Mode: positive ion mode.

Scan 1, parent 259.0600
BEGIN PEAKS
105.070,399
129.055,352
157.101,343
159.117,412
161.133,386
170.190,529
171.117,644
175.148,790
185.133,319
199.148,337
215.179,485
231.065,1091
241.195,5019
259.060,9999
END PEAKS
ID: Tentative composition C14H11O5+. Possibly formed in the source. Eluted at 45.5 min.

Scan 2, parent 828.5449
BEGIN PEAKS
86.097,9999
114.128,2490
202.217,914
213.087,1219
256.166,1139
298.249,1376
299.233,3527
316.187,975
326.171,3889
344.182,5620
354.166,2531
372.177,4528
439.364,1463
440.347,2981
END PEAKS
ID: By mass alone: 114.128 C7H16N+, 86.097 C5H12N+. Often a marker: 86.097 (leucine or isoleucine immonium); isomers are possible. Eluted at 45.3 min.

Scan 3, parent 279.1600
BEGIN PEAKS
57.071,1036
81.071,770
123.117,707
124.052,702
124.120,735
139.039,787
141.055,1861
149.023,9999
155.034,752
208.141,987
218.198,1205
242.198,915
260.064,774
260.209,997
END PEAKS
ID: C16H23O4+; most likely C16H22O4 as [M+H]+. No structure assigned. A better scan would help confirm this. Confidence 0.84. Eluted at 45.3 min.
Ranked candidates for C16H22O4 [M+H]+: Dibutyl phthalate, CCCCOC(=O)c1ccccc1C(=O)OCCCC (30%); Dibutyl terephthalate, CCCCOC(=O)c1ccc(C(=O)OCCCC)cc1 (7%); Diisobutyl phthalate, CC(C)COC(=O)c1ccccc1C(=O)OCC(C)C (6%); bis(2-methylpropyl) benzene-1,4-dicarboxylate, CC(C)COC(=O)c1ccc(C(=O)OCC(C)C)cc1 (4%); not listed (53%)
Peak assignments: m/z 57.071 C4H9+; m/z 81.071 C6H9+; m/z 123.117 C9H15+; m/z 139.039 C7H7O3+; m/z 141.055 C7H9O3+; m/z 149.023 C8H5O3+; m/z 155.034 C7H7O4+

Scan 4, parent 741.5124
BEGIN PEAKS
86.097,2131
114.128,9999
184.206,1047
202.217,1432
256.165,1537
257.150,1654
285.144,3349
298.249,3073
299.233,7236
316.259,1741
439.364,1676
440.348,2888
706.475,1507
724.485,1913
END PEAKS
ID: Tentative composition C37H69N6O9+. Confidence 0.61. Eluted at 45.4 min.
Peak assignments: m/z 86.097 C5H12N+; m/z 114.128 C7H16N+; m/z 184.206 C12H26N+; m/z 202.217 C12H28NO+; m/z 439.364 C24H47N4O3+; m/z 440.348 C22H44N6O3+•; m/z 724.485 C37H66N5O9+

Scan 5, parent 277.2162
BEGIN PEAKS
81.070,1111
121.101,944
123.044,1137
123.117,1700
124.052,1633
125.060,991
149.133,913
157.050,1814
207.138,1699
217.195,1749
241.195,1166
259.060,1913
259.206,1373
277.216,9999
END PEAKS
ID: Composition C18H29O2+; not identified further. Possibly formed in the source. Confidence 1.00. Eluted at 45.4 min.
Peak assignments: m/z 81.070 C6H9+; m/z 121.101 C9H13+; m/z 123.044 C7H7O2+; m/z 123.117 C9H15+; m/z 124.052 C7H8O2+•; m/z 125.060 C7H9O2+; m/z 149.133 C11H17+; m/z 207.138 C13H19O2+; m/z 217.195 C16H25+; m/z 241.195 C18H25+; m/z 259.206 C18H27O+; m/z 277.216 precursor

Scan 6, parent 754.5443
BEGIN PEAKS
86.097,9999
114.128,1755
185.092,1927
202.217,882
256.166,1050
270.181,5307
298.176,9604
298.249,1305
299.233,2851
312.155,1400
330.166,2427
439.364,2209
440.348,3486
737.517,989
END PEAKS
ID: Tentative composition C38H72N7O8+. Confidence 0.65. Eluted at 45.3 min.
Peak assignments: m/z 86.097 C5H12N+; m/z 114.128 C7H16N+; m/z 185.092 C8H13N2O3+; m/z 202.217 C12H28NO+; m/z 256.166 C12H22N3O3+; m/z 299.233 C16H31N2O3+; m/z 312.155 C12H20N6O4+•; m/z 330.166 C12H22N6O5+•; m/z 440.348 C22H44N6O3+•; m/z 737.517 C38H69N6O8+

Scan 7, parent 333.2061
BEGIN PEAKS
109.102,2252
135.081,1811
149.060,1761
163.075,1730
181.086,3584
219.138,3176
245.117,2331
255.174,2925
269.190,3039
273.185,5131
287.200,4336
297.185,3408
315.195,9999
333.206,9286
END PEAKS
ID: C20H29O4+; most likely C20H28O4 as [M+H]+. No structure assigned. Confidence 0.84. Eluted at 45.4 min.
Peak assignments: m/z 109.102 C8H13+; m/z 135.081 C9H11O+; m/z 149.060 C9H9O2+; m/z 163.075 C10H11O2+; m/z 181.086 C10H13O3+; m/z 219.138 C14H19O2+; m/z 245.117 C15H17O3+; m/z 255.174 C18H23O+; m/z 287.200 C19H27O2+; m/z 297.185 C20H25O2+; m/z 315.195 C20H27O3+; m/z 333.206 precursor

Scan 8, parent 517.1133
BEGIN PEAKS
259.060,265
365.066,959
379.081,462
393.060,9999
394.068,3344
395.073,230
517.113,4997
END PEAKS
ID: C28H21O10+; most likely C28H20O10 as [M+H]+. No structure assigned. Eluted at 45.4 min.

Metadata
Organism: Aspergillus nidulans
MS platform: Q Exactive
Preparation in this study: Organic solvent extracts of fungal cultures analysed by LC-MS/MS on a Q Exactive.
Genotype: rpdA knockdown
Strain: FGSC A4
Extract: organic solvent extract
Dataset: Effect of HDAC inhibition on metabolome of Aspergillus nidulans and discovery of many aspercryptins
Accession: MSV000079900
